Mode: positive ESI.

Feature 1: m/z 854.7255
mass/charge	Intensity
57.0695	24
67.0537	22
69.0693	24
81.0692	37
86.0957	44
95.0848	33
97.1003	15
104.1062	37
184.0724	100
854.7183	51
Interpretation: Small ions: 104.1062 C5H14NO+, 86.0957 C5H12N+, 81.0692 C6H9+. No confident formula. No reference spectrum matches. Elutes at 1050 s.

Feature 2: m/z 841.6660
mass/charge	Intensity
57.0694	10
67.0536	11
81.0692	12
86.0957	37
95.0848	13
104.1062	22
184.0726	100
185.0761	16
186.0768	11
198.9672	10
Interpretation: Small ions: 104.1062 C5H14NO+, 95.0848 C7H11+, 86.0957 C5H12N+. No confident formula. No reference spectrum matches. Elutes at 1042 s.

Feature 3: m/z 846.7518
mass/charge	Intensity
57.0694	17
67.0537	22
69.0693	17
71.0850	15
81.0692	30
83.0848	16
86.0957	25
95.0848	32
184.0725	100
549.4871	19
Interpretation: Small ions: 95.0848 C7H11+, 86.0957 C5H12N+, 81.0692 C6H9+. No confident formula. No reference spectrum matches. Elutes at 1050 s.

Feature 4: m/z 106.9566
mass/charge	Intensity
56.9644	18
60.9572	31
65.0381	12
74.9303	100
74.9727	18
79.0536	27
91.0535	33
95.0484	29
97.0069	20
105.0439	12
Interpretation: Neutral losses: CH4O to 74.9303. No confident formula. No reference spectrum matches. Elutes at 1060 s.

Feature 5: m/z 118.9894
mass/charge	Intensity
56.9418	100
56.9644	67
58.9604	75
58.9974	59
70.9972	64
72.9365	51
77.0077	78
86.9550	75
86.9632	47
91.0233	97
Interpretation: Reads as inorganic or metal-containing ion. This scan alone may not settle the call. Confidence 0.78. Elutes at 1045 s.

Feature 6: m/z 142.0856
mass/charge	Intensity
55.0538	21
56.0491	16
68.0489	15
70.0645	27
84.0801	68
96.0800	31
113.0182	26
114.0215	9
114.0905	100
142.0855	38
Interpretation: Neutral losses: CO to 114.0905, CH2O2 to 96.0800. Fragment formulas: 114.0905 C6H12NO+, 84.0801 C5H10N+. Likely formula C7H11NO2 ([M+H]+, ion C7H12NO2+). Confidence 0.85. Elutes at 1061 s.
Structure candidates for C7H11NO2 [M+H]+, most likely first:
- 3,5,6,7,8,8a-hexahydro-[1,3]oxazolo[3,4-a]pyridin-1-one, O=C1OCN2CCCCC12: 0.19
- 4-prop-2-enylmorpholin-3-one, C=CCN1CCOCC1=O: 0.12
- 6,7,8,8a-tetrahydro-1H-pyrrolo[2,1-c][1,4]oxazin-4-one, O=C1COCC2CCCN12: 0.09
- other: 0.60

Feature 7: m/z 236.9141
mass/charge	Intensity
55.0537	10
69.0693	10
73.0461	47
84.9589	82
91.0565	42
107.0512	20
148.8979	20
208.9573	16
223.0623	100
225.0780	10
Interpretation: No confident formula. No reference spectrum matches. Elutes at 1057 s.

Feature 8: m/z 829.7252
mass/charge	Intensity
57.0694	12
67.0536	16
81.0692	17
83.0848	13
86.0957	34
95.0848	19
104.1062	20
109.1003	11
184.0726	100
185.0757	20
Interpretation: Small ions: 104.1062 C5H14NO+, 95.0848 C7H11+, 86.0957 C5H12N+. No confident formula. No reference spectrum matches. Elutes at 1049 s.

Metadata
Acquired on: Orbitrap Fusion Lumos
Method: C18 HSS T3, positive mode
Run type: blank
Study: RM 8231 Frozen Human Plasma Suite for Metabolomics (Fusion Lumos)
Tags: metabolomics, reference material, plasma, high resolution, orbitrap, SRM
